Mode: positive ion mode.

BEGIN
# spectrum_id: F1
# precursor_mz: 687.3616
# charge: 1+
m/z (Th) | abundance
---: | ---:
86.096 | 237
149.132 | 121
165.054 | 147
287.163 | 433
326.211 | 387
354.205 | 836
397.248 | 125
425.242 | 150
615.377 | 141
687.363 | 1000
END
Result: Ranked ion formulas (unconfirmed): C40H51N2O8+ (100% of fragment height). Small ions: 149.132 C11H17+, 86.096 C5H12N+. tR 459 s.

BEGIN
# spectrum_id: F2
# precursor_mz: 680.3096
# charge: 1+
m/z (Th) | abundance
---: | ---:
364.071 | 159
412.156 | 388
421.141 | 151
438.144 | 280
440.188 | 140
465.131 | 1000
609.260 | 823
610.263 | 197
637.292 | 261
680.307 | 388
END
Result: No confident match or formula. tR 462 s.

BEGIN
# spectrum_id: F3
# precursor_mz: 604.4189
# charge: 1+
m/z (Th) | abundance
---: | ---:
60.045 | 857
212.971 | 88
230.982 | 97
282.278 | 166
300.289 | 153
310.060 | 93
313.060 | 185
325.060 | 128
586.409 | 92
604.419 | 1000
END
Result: Ion formula probably C35H58NO7+. Another ion of the same compound would help confirm this. tR 455 s.
Peak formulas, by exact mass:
60.045 C2H6NO+
282.278 C18H36NO+
300.289 C18H38NO2+
586.409 C35H56NO6+ (H2O lost)
604.419 precursor

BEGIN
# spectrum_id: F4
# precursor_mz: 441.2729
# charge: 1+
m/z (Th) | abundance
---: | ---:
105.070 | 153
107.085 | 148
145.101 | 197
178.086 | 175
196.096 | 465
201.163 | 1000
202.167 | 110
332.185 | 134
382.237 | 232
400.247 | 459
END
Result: Ion formula probably C26H37N2O4+. Another ion of the same compound would help confirm this. tR 462 s.
Peak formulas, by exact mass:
105.070 C8H9+
107.085 C8H11+
145.101 C11H13+
178.086 C10H12NO2+
196.096 C10H14NO3+
201.163 C15H21+
332.185 C19H26NO4+
382.237 C24H32NO3+ (C2H5NO lost)
400.247 C24H34NO4+ (C2H3N lost)

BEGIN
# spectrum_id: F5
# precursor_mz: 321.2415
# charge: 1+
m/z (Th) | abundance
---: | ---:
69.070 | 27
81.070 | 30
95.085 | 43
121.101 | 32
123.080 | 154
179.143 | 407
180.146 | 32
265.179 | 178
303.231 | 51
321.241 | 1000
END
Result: A weak lead: FA 20:4;O, C20H32O3, [M+H]+. tR 459 s.
Peak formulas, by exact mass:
69.070 C5H9+
81.070 C6H9+
95.085 C7H11+
121.101 C9H13+
123.080 C8H11O+
179.143 C12H19O+
265.179 C16H25O3+ (C4H8 lost)
303.231 C20H31O2+ (H2O lost)
321.241 precursor

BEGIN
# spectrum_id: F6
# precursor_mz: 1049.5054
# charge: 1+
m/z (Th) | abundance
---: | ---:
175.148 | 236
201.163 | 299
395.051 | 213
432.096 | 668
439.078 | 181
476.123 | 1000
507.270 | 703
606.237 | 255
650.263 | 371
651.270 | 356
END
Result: No annotation. tR 461 s.

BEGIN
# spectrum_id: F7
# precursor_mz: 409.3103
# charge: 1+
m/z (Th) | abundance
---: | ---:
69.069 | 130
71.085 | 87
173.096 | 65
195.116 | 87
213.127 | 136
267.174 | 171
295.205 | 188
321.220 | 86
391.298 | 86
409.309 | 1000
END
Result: Ion formula probably C28H41O2+. A better scan would help confirm this. tR 459 s.
Peak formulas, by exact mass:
69.069 C5H9+
71.085 C5H11+
173.096 C12H13O+
195.116 C15H15+
213.127 C15H17O+
267.174 C19H23O+
295.205 C21H27O+
321.220 C23H29O+ (C5H12O lost)
391.298 C28H39O+ (H2O lost)
409.309 precursor

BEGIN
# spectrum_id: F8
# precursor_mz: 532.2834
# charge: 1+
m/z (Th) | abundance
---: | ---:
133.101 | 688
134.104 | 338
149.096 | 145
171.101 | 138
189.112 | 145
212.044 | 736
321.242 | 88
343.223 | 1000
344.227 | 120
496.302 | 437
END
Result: Small ions: 171.101 C9H15O3+, 149.096 C10H13O+, 133.101 C10H13+. tR 460 s.

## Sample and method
Species: Alternaria
Instrument: Q Exactive
Time: 3 weeks
Method: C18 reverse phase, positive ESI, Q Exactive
Material: fungal culture extract
Extract: ethyl acetate
Data set: Chemical and Genetic Fungal Diversity
Keywords: LCMS, ALTERNARIA
